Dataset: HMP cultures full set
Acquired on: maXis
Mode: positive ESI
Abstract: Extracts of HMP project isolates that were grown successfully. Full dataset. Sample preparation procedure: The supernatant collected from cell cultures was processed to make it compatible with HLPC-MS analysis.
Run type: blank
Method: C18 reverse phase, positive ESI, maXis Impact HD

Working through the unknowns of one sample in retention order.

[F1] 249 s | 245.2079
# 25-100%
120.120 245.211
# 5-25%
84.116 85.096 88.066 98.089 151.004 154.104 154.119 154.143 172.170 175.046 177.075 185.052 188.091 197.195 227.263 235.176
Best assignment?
Precursor loses C3H9NO2 to 154.143.

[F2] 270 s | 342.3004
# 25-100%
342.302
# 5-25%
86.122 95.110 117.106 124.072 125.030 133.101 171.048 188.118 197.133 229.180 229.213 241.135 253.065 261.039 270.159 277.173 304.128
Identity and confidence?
Tentative composition C20H40NO3+.

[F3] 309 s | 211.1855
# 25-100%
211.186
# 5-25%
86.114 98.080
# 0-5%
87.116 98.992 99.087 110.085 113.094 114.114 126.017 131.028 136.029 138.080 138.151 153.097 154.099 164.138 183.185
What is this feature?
Small ions: 164.138 C6H18N3O2+.

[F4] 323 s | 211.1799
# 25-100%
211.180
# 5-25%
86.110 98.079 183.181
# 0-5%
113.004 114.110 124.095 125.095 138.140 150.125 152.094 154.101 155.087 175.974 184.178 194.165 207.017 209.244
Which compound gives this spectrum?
Unknown.

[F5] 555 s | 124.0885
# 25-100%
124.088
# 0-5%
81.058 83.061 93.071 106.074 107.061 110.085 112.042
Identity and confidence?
Precursor loses NH3 to 107.061. Small ions: 83.061 C4H7N2+.
